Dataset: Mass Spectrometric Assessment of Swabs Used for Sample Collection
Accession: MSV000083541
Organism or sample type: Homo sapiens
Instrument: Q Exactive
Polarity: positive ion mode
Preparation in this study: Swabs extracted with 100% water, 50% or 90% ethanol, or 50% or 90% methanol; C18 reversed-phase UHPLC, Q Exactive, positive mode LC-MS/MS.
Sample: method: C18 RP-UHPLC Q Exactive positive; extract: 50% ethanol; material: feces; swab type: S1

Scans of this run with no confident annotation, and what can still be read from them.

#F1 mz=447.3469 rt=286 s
m/z 55.055 intensiteit 117 C4H7+, m/z 57.070 intensiteit 125 C4H9+, m/z 67.055 intensiteit 142 C5H7+, m/z 73.029 intensiteit 392 C3H5O2+, m/z 79.054 intensiteit 144 C6H7+, m/z 80.055 intensiteit 156
m/z 81.070 intensiteit 151 C6H9+, m/z 83.050 intensiteit 127 C5H7O+, m/z 87.044 intensiteit 166 C4H7O2+, m/z 89.060 intensiteit 1000, m/z 93.070 intensiteit 136 C7H9+, m/z 95.049 intensiteit 111 C6H7O+
m/z 95.085 intensiteit 107 C7H11+, m/z 102.068 intensiteit 125, m/z 105.070 intensiteit 98 C8H9+, m/z 107.086 intensiteit 96 C8H11+, m/z 109.102 intensiteit 104 C8H13+, m/z 119.086 intensiteit 93 C9H11+
m/z 125.060 intensiteit 98 C7H9O2+, m/z 131.086 intensiteit 373 C10H11+, m/z 133.086 intensiteit 405, m/z 133.101 intensiteit 100, m/z 135.091 intensiteit 298, m/z 145.101 intensiteit 151 C11H13+
m/z 149.096 intensiteit 163 C10H13O+, m/z 209.117 intensiteit 169 C12H17O3+, m/z 261.129 intensiteit 100, m/z 447.352 intensiteit 97 C28H47O4+ (precursor)
Interpretation: Composition C28H47O4+; not identified further. This scan alone may not settle the call. Confidence 0.91.

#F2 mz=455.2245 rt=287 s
m/z 55.055 intensiteit 63 C4H7+, m/z 67.055 intensiteit 198 C5H7+, m/z 71.049 intensiteit 173 C4H7O+, m/z 73.029 intensiteit 93 C3H5O2+, m/z 79.055 intensiteit 162 C6H7+, m/z 81.070 intensiteit 282 C6H9+
m/z 83.049 intensiteit 65 C5H7O+, m/z 85.065 intensiteit 528 C5H9O+, m/z 89.060 intensiteit 378 C4H9O2+, m/z 91.054 intensiteit 262 C7H7+, m/z 93.070 intensiteit 185 C7H9+, m/z 95.086 intensiteit 236 C7H11+
m/z 105.070 intensiteit 224 C8H9+, m/z 107.086 intensiteit 233 C8H11+, m/z 109.101 intensiteit 87 C8H13+, m/z 117.070 intensiteit 74 C9H9+, m/z 119.086 intensiteit 154 C9H11+, m/z 131.085 intensiteit 90 C10H11+
m/z 133.086 intensiteit 213, m/z 133.102 intensiteit 258, m/z 147.117 intensiteit 179 C11H15+, m/z 149.133 intensiteit 68 C11H17+, m/z 155.143 intensiteit 64 C10H19O+, m/z 175.148 intensiteit 174 C13H19+
m/z 225.185 intensiteit 76 C14H25O2+, m/z 335.183 intensiteit 294 C17H28NaO5+, m/z 395.205 intensiteit 399 C19H32NaO7+, m/z 455.223 intensiteit 1000 C21H36NaO9+ (precursor)
Interpretation: C21H36NaO9+; most likely C21H36O9 as [M+Na]+. No structure assigned. Confidence 0.75.

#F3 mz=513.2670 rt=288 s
m/z 67.055 intensiteit 245 C5H7+, m/z 69.070 intensiteit 172 C5H9+, m/z 73.029 intensiteit 270 C3H5O2+, m/z 79.054 intensiteit 380 C6H7+, m/z 81.034 intensiteit 213 C5H5O+, m/z 81.070 intensiteit 387 C6H9+
m/z 83.049 intensiteit 247 C5H7O+, m/z 87.044 intensiteit 223 C4H7O2+, m/z 89.060 intensiteit 1000, m/z 91.054 intensiteit 210 C7H7+, m/z 93.070 intensiteit 335 C7H9+, m/z 95.086 intensiteit 255 C7H11+
m/z 97.065 intensiteit 175 C6H9O+, m/z 105.070 intensiteit 228 C8H9+, m/z 107.086 intensiteit 240 C8H11+, m/z 119.086 intensiteit 179 C9H11+, m/z 121.101 intensiteit 242 C9H13+, m/z 131.086 intensiteit 255 C10H11+
m/z 133.086 intensiteit 400, m/z 139.037 intensiteit 157 C5H8NaO3+, m/z 143.107 intensiteit 156 C8H15O2+, m/z 173.133 intensiteit 156 C13H17+, m/z 183.138 intensiteit 173 C11H19O2+, m/z 257.175 intensiteit 557
m/z 333.205 intensiteit 173 C19H26N4Na+, m/z 393.223 intensiteit 188 C18H32N3NaO5+•, m/z 453.248 intensiteit 161 C23H34N4NaO4+, m/z 513.267 intensiteit 421 C25H38N4NaO6+ (precursor)
Interpretation: Tentative composition C25H38N4NaO6+. This spectrum alone may not be enough to confirm it. Confidence 0.79.

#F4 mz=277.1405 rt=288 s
m/z 56.050 intensiteit 17, m/z 57.070 intensiteit 13 C4H9+, m/z 58.066 intensiteit 13, m/z 67.055 intensiteit 13 C5H7+, m/z 74.060 intensiteit 11, m/z 79.054 intensiteit 21 C6H7+
m/z 81.045 intensiteit 10, m/z 81.070 intensiteit 18 C6H9+, m/z 88.076 intensiteit 19, m/z 89.060 intensiteit 16, m/z 93.070 intensiteit 21 C7H9+, m/z 95.049 intensiteit 12 C6H7O+
m/z 95.086 intensiteit 22 C7H11+, m/z 99.125 intensiteit 10, m/z 105.070 intensiteit 16 C8H9+, m/z 107.085 intensiteit 18 C8H11+, m/z 109.101 intensiteit 17 C8H13+, m/z 117.031 intensiteit 11 C6H6NaO+
m/z 118.087 intensiteit 11, m/z 121.101 intensiteit 40 C9H13+, m/z 122.081 intensiteit 13, m/z 129.066 intensiteit 9, m/z 135.081 intensiteit 13 C9H11O+, m/z 135.117 intensiteit 14 C10H15+
m/z 228.233 intensiteit 129, m/z 277.141 intensiteit 1000 C14H22NaO4+ (precursor)
Interpretation: C14H22NaO4+; most likely C14H22O4 as [M+Na]+. No structure assigned. This scan alone may not settle the call. Confidence 0.84.

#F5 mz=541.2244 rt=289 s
m/z 67.055 intensiteit 221 C5H7+, m/z 73.029 intensiteit 269 C3H5O2+, m/z 79.055 intensiteit 366 C6H7+, m/z 81.034 intensiteit 278 C5H5O+, m/z 81.070 intensiteit 404 C6H9+, m/z 83.049 intensiteit 365 C5H7O+
m/z 87.044 intensiteit 301 C4H7O2+, m/z 89.060 intensiteit 1000 C4H9O2+, m/z 91.054 intensiteit 250 C7H7+, m/z 93.070 intensiteit 308 C7H9+, m/z 95.049 intensiteit 228 C6H7O+, m/z 105.070 intensiteit 303 C8H9+
m/z 119.086 intensiteit 335 C9H11+, m/z 131.085 intensiteit 203 C10H11+, m/z 133.086 intensiteit 478, m/z 143.107 intensiteit 318 C8H15O2+, m/z 157.101 intensiteit 281 C12H13+, m/z 159.117 intensiteit 879 C12H15+
m/z 171.138 intensiteit 200 C10H19O2+, m/z 183.117 intensiteit 323 C14H15+, m/z 201.128 intensiteit 232 C14H17O+, m/z 219.138 intensiteit 316 C14H19O2+, m/z 241.120 intensiteit 505 C14H18NaO2+, m/z 301.140 intensiteit 523 C16H22NaO4+
m/z 361.162 intensiteit 460 C18H26NaO6+, m/z 421.183 intensiteit 530 C20H30NaO8+, m/z 481.203 intensiteit 574 C22H34NaO10+, m/z 541.225 intensiteit 951 C24H38NaO12+ (precursor)
Interpretation: Tentative composition C24H38NaO12+. Confidence 0.52.

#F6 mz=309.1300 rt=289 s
m/z 55.055 intensiteit 28 C4H7+, m/z 73.029 intensiteit 303 C3H5O2+, m/z 79.055 intensiteit 116 C6H7+, m/z 80.055 intensiteit 95, m/z 81.034 intensiteit 23 C5H5O+, m/z 81.070 intensiteit 41 C6H9+
m/z 84.081 intensiteit 21, m/z 87.044 intensiteit 34 C4H7O2+, m/z 88.882 intensiteit 19, m/z 89.060 intensiteit 406 C4H9O2+, m/z 91.054 intensiteit 36 C7H7+, m/z 93.070 intensiteit 41 C7H9+
m/z 95.049 intensiteit 45 C6H7O+, m/z 95.086 intensiteit 39 C7H11+, m/z 97.065 intensiteit 21 C6H9O+, m/z 102.067 intensiteit 32, m/z 105.070 intensiteit 45 C8H9+, m/z 107.085 intensiteit 253 C8H11+
m/z 109.065 intensiteit 35 C7H9O+, m/z 113.060 intensiteit 30 C6H9O2+, m/z 119.086 intensiteit 23 C9H11+, m/z 121.101 intensiteit 25 C9H13+, m/z 125.096 intensiteit 475 C8H13O+, m/z 133.086 intensiteit 139
m/z 167.107 intensiteit 24 C10H15O2+, m/z 249.110 intensiteit 378 C12H18NaO4+, m/z 309.131 intensiteit 1000 C14H22NaO6+ (precursor)
Interpretation: Tentative composition C14H22NaO6+. Confidence 0.53.
Possible structures for C14H22O6 [M+Na]+ (probability): 0.23 CC(=O)OCC=CC(C)(COC(C)=O)C(C)OC(C)=O | 0.77 something else

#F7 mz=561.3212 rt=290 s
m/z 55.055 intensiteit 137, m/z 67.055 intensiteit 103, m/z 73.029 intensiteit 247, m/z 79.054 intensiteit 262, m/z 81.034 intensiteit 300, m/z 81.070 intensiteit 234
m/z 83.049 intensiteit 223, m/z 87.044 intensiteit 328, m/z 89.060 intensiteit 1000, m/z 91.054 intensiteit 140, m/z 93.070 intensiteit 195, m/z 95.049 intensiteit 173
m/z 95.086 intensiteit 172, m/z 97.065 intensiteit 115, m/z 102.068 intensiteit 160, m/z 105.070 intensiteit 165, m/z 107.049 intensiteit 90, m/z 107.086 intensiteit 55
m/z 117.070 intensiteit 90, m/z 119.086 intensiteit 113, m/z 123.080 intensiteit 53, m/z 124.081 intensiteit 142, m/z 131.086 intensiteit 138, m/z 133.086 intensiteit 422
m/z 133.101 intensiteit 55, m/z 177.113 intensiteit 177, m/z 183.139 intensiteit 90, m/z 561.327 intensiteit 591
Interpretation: By mass alone: 131.086 C10H11+, 123.080 C8H11O+, 119.086 C9H11+, 117.070 C9H9+, 107.086 C8H11+, 107.049 C7H7O+, 105.070 C8H9+, 97.065 C6H9O+, 95.086 C7H11+, 95.049 C6H7O+, 93.070 C7H9+, 91.054 C7H7+, 89.060 C4H9O2+, 87.044 C4H7O2+, 83.049 C5H7O+, 81.070 C6H9+, 81.034 C5H5O+, 79.054 C6H7+, 73.029 C3H5O2+, 67.055 C5H7+, 55.055 C4H7+. Commonly read as 89.060 (polyethylene glycol unit), though other structures fit.

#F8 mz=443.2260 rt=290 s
m/z 67.055 intensiteit 172 C5H7+, m/z 69.034 intensiteit 243 C4H5O+, m/z 79.055 intensiteit 141 C6H7+, m/z 81.070 intensiteit 150 C6H9+, m/z 83.049 intensiteit 124 C5H7O+, m/z 89.060 intensiteit 255 C4H9O2+
m/z 91.054 intensiteit 170 C7H7+, m/z 93.070 intensiteit 177 C7H9+, m/z 95.049 intensiteit 129 C6H7O+, m/z 95.086 intensiteit 92 C7H11+, m/z 105.070 intensiteit 253 C8H9+, m/z 109.065 intensiteit 87 C7H9O+
m/z 117.070 intensiteit 230 C9H9+, m/z 119.085 intensiteit 174 C9H11+, m/z 121.101 intensiteit 130 C9H13+, m/z 129.070 intensiteit 191 C10H9+, m/z 131.086 intensiteit 132 C10H11+, m/z 133.086 intensiteit 89
m/z 133.101 intensiteit 109, m/z 143.086 intensiteit 292 C11H11+, m/z 145.101 intensiteit 1000 C11H13+, m/z 149.096 intensiteit 106 C10H13O+, m/z 157.101 intensiteit 118 C12H13+, m/z 159.117 intensiteit 131 C12H15+
m/z 161.133 intensiteit 88 C12H17+, m/z 185.133 intensiteit 462 C14H17+, m/z 202.084 intensiteit 94, m/z 203.144 intensiteit 338 C14H19O+
Interpretation: C22H35O9+; most likely C22H34O9 as [M+H]+. No structure assigned. Confidence 0.85.
